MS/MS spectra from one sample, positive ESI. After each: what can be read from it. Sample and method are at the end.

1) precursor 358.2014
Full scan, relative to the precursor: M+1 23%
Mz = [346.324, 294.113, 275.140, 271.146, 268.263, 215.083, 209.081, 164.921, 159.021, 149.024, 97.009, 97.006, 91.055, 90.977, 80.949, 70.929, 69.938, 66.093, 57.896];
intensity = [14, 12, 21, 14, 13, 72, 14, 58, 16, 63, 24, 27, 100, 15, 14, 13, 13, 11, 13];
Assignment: Best ion formula, uncertain: C21H28NO4+. This spectrum alone may not be enough to confirm it. Some main peaks are unassigned, so the spectrum may be mixed. Eluted at 3.5 min. CE 27.5.

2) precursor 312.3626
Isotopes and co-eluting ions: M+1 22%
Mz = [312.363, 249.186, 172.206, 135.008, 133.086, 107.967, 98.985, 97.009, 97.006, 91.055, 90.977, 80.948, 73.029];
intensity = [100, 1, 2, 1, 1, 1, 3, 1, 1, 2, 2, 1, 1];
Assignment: Small ions: 172.206 C11H26N+, 91.055 C7H7+, 73.029 C3H5O2+. Commonly read as 91.055 (benzyl or tropylium), though other structures fit. No confident formula. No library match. Eluted at 3.5 min. CE 27.5.

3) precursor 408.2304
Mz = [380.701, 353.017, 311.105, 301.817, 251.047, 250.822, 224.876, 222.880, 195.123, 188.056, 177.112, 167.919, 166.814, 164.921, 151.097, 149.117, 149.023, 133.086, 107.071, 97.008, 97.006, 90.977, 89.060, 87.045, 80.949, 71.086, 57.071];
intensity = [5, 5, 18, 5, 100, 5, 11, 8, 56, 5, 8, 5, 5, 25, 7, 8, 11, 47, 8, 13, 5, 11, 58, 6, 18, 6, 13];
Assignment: Small ions: 151.097 C6H15O4+, 149.117 C7H17O3+, 133.086 C6H13O3+, 107.071 C4H11O3+, 89.060 C4H9O2+, 87.045 C4H7O2+, 71.086 C5H11+. Commonly read as 133.086 (polyethylene glycol unit), 89.060 (polyethylene glycol unit), though other structures fit. No confident formula. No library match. The spectrum may be mixed. Eluted at 3.5 min. CE 27.5.

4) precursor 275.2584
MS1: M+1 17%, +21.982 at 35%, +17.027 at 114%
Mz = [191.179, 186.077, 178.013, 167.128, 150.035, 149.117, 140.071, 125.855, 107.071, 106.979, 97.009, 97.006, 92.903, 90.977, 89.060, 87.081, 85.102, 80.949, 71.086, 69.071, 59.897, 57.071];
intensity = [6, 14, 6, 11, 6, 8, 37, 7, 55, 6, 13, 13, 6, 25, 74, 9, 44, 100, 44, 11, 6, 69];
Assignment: Composition C16H35O3+; not identified further. Likely class: Organooxygen compounds. Eluted at 3.5 min. CE 27.5.
Peak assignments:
- 191.179: C14H23+ (loss of C2H12O3)
- 149.117: C7H17O3+ (loss of C9H18)
- 107.071: C4H11O3+ (loss of C12H24)
- 87.081: C5H11O+ (loss of C11H24O2)
- 85.102: C6H13+ (loss of C10H22O3)
- 71.086: C5H11+
- 69.071: C5H9+
- 57.071: C4H9+

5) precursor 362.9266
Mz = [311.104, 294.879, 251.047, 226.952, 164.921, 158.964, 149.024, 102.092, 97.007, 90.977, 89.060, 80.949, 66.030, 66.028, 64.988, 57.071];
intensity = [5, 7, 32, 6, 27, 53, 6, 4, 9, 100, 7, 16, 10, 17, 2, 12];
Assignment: Likely salt cluster ion: C5H5O10Na6+. The spectrum may be mixed. Eluted at 3.5 min. CE 27.5.

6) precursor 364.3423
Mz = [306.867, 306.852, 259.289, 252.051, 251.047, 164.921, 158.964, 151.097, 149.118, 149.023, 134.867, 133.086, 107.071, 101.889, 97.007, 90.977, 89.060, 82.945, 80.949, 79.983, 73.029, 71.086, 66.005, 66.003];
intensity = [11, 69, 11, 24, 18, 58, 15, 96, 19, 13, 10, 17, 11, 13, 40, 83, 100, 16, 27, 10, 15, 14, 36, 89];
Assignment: [M+NH4]+ of C20H42O4; a weak lead is 2-[2-(2-tetradecoxyethoxy)ethoxy]ethanol, CCCCCCCCCCCCCCOCCOCCOCCO or something close to it. Some main peaks are unassigned, so the spectrum may be mixed. The spectrum may be mixed. Eluted at 3.5 min. CE 27.5.

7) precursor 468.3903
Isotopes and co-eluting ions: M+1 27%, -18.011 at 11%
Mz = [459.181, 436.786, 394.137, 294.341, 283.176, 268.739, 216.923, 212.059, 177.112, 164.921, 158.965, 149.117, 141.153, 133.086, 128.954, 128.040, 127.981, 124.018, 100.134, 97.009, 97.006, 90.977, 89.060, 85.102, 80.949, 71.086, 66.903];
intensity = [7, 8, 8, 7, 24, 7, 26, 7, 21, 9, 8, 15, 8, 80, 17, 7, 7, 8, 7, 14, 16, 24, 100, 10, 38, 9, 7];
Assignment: Ion C24H54NO7+, likely [M+NH4]+ of C24H50O7; structure open. Likely class: Organooxygen compounds. Eluted at 3.5 min. CE 27.5.
Possible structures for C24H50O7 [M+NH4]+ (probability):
- Hexaethylene glycol monododecyl ether, CCCCCCCCCCCCOCCOCCOCCOCCOCCOCCO (19%)
- not listed (81%)
Peak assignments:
- 283.176: C12H27O7+ (loss of C12H27N)
- 149.117: C7H17O3+
- 85.102: C6H13+
- 71.086: C5H11+

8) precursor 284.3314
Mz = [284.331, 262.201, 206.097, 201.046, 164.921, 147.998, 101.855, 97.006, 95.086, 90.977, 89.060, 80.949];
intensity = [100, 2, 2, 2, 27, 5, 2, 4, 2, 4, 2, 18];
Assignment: No confident formula. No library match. The spectrum may be mixed. Eluted at 3.5 min. CE 27.5.

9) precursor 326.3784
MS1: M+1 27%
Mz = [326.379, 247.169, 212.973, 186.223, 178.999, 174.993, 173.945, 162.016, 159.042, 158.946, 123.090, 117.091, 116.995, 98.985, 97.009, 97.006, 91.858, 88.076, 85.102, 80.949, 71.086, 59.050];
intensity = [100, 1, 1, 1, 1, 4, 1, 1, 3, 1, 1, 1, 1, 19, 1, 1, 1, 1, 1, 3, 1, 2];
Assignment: Best ion formula, uncertain: C22H48N+. This spectrum alone may not be enough to confirm it. Eluted at 3.5 min. CE 27.5.

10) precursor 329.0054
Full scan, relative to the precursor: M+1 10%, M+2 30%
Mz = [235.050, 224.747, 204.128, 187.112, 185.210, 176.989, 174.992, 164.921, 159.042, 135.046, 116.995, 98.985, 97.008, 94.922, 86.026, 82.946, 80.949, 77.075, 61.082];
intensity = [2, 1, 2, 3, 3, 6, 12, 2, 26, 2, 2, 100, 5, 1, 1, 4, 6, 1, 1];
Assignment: Best ion formula, uncertain: C9H19Cl3O4P+. The selected precursor is its M+2 isotope peak. Eluted at 3.5 min. CE 27.5.

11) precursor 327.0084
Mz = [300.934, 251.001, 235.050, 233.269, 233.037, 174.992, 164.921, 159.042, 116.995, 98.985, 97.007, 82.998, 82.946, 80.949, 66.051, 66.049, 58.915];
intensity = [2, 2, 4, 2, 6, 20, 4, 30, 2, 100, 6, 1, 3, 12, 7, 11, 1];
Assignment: Best ion formula, uncertain: C9H19Cl3O4P+. The spectrum may be mixed. Eluted at 3.5 min. CE 27.5.

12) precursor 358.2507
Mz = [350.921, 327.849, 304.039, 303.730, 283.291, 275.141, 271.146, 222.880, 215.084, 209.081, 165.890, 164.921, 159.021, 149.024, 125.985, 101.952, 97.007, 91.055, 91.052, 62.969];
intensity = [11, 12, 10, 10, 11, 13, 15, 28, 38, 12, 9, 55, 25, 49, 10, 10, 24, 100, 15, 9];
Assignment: [M+Na]+ of C24H33N; a weak lead is Droprenilamine, CC(CC1CCCCC1)NCCC(c1ccccc1)c1ccccc1 or something close to it. The spectrum may be mixed. Eluted at 3.5 min. CE 27.5.
Possible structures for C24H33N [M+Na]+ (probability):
- Droprenilamine, CC(CC1CCCCC1)NCCC(c1ccccc1)c1ccccc1 (33%)
- not listed (67%)
Peak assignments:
- 91.055: C7H7+

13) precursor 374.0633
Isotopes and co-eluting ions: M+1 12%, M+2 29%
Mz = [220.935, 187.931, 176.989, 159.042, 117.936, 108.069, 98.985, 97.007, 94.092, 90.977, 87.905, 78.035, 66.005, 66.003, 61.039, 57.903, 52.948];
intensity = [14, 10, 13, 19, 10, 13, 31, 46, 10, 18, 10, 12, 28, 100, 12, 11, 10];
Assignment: Likely inorganic or metal-containing ion. A better scan would help confirm this. Eluted at 3.5 min. CE 27.5.

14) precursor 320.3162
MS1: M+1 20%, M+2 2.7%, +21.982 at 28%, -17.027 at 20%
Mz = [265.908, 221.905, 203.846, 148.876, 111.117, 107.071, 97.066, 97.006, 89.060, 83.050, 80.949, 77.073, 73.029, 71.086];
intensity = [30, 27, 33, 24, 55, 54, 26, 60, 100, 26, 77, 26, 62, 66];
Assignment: [M+NH4]+ of C18H38O3; a weak lead is 2-(2-tetradecoxyethoxy)ethanol, CCCCCCCCCCCCCCOCCOCCO or something close to it. A better scan would help confirm this. Eluted at 3.5 min. CE 27.5.
Possible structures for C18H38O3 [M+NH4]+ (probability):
- 2-(2-tetradecoxyethoxy)ethanol, CCCCCCCCCCCCCCOCCOCCO (50%)
- not listed (50%)
Peak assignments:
- 111.117: C8H15+
- 107.071: C4H11O3+
- 97.066: C6H9O+
- 83.050: C5H7O+
- 73.029: C3H5O2+
- 71.086: C5H11+

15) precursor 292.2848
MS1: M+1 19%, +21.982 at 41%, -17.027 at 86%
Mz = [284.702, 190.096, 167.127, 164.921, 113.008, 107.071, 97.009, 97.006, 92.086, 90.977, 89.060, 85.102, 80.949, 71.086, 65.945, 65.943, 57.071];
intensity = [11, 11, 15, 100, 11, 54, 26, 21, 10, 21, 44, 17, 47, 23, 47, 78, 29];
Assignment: Composition C16H38NO3+; not identified further. A better scan would help confirm this. Some main peaks are unassigned, so the spectrum may be mixed. Eluted at 3.5 min. CE 27.5.

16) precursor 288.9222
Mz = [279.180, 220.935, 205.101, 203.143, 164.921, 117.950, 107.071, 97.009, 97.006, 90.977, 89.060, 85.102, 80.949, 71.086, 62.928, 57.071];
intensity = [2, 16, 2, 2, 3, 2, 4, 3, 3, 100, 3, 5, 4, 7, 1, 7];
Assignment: Likely inorganic or metal-containing ion. The spectrum may be mixed. Eluted at 3.5 min. CE 27.5.

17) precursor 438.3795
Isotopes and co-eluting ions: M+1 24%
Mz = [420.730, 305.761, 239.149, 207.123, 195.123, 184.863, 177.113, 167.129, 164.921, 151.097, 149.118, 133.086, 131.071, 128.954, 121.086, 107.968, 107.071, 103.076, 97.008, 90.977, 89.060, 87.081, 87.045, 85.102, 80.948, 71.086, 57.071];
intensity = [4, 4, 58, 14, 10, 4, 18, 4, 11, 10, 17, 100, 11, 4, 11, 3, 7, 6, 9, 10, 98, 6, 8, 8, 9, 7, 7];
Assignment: Ion C23H52NO6+, likely [M+NH4]+ of C23H48O6; structure open. Likely class: Organooxygen compounds. Eluted at 3.6 min. CE 27.5.
Possible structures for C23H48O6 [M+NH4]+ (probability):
- 2-[2-[2-[2-(2-tridecoxyethoxy)ethoxy]ethoxy]ethoxy]ethanol, CCCCCCCCCCCCCOCCOCCOCCOCCOCCO (13%)
- CCCCCCCCCCCC(C)OCCOCCOCCOCCOCCO (in silico) (8%)
- CCCCCCCC(CCCCC)OCCOCCOCCOCCOCCO (3%)
- not listed (76%)
Peak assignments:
- 239.149: C10H23O6+ (loss of C13H29N)
- 207.123: C9H19O5+
- 195.123: C8H19O5+
- 151.097: C6H15O4+
- 149.118: C7H17O3+
- 131.071: C6H11O3+
- 121.086: C5H13O3+
- 107.071: C4H11O3+
- 103.076: C5H11O2+
- 87.081: C5H11O+
- 87.045: C4H7O2+
- 85.102: C6H13+
- 71.086: C5H11+
- 57.071: C4H9+

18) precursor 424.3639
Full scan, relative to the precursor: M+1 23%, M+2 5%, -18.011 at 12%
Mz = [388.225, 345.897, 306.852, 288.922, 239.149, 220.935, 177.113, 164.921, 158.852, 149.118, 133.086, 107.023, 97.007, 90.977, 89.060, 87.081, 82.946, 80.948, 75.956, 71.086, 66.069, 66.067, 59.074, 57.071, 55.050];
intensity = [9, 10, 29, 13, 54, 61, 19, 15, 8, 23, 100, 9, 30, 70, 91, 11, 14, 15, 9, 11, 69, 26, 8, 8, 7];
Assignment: [M+NH4]+ of C22H46O6; a weak lead is Laureth-5, CCCCCCCCCCCCOCCOCCOCCOCCOCCO or something close to it. Eluted at 3.6 min. CE 27.5.

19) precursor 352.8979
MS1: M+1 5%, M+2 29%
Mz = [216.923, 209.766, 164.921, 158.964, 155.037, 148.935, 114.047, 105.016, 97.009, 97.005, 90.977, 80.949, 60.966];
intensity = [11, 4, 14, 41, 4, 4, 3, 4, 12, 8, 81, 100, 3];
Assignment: Likely inorganic or metal-containing ion. Eluted at 3.6 min. CE 27.5.

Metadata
Organism: Homo sapiens
Instrument: Thermo Q Exactive Orbitrap
Preparation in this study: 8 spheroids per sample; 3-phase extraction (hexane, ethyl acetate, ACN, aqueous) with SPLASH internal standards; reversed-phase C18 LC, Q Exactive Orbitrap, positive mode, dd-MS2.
Strain: TERT-hWA
Method: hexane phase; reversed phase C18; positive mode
Material: Adipocyte spheroids
Time: day 19
Extract: hexane phase
Treatment: adipogenic differentiation cocktail
Dataset: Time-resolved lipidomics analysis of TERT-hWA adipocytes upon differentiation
